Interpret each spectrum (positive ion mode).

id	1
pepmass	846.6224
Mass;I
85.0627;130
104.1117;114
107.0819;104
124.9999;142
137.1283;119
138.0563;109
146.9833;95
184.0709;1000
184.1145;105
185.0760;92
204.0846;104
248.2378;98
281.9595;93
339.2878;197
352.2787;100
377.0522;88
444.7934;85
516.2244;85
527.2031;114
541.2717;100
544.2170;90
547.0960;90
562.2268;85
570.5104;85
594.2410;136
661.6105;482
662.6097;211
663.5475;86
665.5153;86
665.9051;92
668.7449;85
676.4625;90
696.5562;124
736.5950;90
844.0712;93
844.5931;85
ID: Ion C46H89NO10P+, likely [M+H]+ of C46H88NO10P; structure open. Likely class: Glycerophospholipids. Confidence 0.87. Retention 13.4 min.
Peaks:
124.9999 C2H6O4P+
146.9833 C4H4O4P+
204.0846 C8H14NO5+
248.2378 C17H30N+
339.2878 C21H39O3+
570.5104 C34H68NO5+
661.6105 C43H81O4+ loss of C3H8NO6P
663.5475 C41H76O4P+ loss of C5H13NO6

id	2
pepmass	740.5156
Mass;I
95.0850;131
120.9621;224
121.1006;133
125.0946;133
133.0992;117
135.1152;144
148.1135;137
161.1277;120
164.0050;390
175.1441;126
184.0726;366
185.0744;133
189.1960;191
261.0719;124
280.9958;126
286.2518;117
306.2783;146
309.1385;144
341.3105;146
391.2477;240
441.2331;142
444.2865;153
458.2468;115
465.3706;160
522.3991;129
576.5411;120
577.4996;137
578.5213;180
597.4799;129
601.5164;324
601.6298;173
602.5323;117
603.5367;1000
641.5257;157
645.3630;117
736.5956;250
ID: Fragments with one fitting formula: 121.1006 C9H13+, 95.0850 C7H11+. Retention 11.9 min.

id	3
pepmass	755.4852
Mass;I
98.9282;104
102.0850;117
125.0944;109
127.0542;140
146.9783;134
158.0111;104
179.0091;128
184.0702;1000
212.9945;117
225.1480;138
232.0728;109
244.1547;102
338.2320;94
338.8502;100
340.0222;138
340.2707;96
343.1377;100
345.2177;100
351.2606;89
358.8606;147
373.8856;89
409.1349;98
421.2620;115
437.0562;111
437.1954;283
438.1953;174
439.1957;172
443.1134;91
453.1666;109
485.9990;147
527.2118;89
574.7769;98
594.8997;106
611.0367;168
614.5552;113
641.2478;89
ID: Fragments with one fitting formula: 127.0542 C10H7+. Retention 6.3 min.

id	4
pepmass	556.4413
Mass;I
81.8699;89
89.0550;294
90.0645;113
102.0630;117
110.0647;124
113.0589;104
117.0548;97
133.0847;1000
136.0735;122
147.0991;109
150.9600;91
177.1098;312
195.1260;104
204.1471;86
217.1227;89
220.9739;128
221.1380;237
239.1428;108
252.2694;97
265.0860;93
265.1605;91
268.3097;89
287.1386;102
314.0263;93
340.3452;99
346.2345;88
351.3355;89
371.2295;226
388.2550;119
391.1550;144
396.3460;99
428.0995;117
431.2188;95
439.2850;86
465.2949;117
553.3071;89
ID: Ion C28H62NO9+, likely [M+NH4]+ of C28H58O9; structure open. Likely class: Organooxygen compounds. Confidence 0.90. Retention 7.4 min.
Peaks:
113.0589 C6H9O2+
117.0548 C5H9O3+
133.0847 C6H13O3+
217.1227 C14H17O2+
221.1380 C10H21O5+
239.1428 C17H19O+
252.2694 C17H34N+
371.2295 C16H35O9+ loss of C12H27N
Candidates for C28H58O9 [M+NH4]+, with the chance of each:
Octaethylene glycol monododecyl ether, CCCCCCCCCCCCOCCOCCOCCOCCOCCOCCOCCOCCO: 0.50
other: 0.50

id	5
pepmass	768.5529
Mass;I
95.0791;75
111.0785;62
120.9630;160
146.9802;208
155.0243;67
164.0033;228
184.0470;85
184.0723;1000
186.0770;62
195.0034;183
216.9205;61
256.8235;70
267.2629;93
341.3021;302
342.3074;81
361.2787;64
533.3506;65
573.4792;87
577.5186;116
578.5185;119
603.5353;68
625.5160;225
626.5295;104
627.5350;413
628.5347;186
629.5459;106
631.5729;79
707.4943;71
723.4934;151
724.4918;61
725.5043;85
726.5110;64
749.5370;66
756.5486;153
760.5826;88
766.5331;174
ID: Best ion formula, uncertain: C43H79NO8P+. Likely class: Glycerophospholipids. Confidence 0.86. Retention 13.2 min.
Peaks:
195.0034 C5H8O6P+
341.3021 C21H41O3+
577.5186 C37H69O4+ loss of C6H10NO4P
603.5353 C39H71O4+ loss of C4H8NO4P
627.5350 C41H71O4+ loss of C2H8NO4P
629.5459 C41H73O4+ loss of C2H6NO4P
707.4943 C41H72O7P+ loss of C2H7NO
723.4934 C41H72O8P+ loss of C2H7N
724.4918 C40H71NO8P+ loss of C3H8
725.5043 C41H74O8P+ loss of C2H5N

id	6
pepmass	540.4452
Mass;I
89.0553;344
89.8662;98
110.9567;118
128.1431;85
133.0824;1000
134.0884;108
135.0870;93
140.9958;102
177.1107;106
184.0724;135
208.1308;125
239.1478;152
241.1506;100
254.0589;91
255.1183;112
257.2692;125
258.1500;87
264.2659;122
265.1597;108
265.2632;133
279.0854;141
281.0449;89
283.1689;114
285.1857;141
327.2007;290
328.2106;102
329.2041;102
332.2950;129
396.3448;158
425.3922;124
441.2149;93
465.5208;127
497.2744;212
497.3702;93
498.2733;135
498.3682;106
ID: Best ion formula, uncertain: C28H62NO8+. Some main peaks are unassigned, so the spectrum may be mixed. Retention 8.3 min.

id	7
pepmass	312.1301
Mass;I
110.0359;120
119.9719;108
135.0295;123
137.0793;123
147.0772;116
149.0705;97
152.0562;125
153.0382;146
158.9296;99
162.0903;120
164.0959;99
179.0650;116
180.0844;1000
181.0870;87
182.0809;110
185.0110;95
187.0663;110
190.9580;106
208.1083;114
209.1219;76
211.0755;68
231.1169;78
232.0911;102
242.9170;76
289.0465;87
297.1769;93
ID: Tentatively CCNc1nc2c(ncn2C2OC(CO)C(O)C2O)c(=O)[nH]1 or a related isomer (C12H17N5O5, [M+H]+). Likely class: Purine nucleosides. Confidence 0.51. Retention 2.6 min.
Peaks:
147.0772 C5H11N2O3+ loss of C7H7N3O2
149.0705 C8H9N2O+ loss of C4H9N3O4
162.0903 C10H12NO+ loss of C2H6N4O4
179.0650 C5H11N2O5+ loss of C7H7N3
182.0809 C9H12NO3+ loss of C3H6N4O2
208.1083 C10H14N3O2+ loss of C2H4N2O3
232.0911 C8H14N3O5+ loss of C4H4N2
Candidates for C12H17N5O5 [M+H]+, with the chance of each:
N2,N2-Dimethylguanosine, CN(C)c1nc2c(ncn2C2OC(CO)C(O)C2O)c(=O)[nH]1: 0.30
CCNc1nc2c(ncn2C2OC(CO)C(O)C2O)c(=O)[nH]1: 0.12
other: 0.58

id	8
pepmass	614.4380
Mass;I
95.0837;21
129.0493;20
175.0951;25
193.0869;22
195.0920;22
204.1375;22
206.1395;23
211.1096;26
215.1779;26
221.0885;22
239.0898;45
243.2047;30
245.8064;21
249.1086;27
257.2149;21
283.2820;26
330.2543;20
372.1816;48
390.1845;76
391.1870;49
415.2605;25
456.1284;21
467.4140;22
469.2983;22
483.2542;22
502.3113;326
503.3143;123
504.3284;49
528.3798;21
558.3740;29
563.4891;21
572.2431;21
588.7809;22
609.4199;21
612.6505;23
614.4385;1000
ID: Formula candidates: C32H60N3O8+ 0.14. Retention 10.5 min.

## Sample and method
Species named by the depositors: Homo sapiens
Acquired on: maXis
Study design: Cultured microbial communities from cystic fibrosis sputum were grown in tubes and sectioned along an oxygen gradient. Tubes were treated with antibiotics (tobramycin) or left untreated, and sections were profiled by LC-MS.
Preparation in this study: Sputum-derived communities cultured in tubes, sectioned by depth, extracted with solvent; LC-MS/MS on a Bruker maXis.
Material: sputum culture section
Treatment: untreated
Dataset: 3D WinCF Tubes
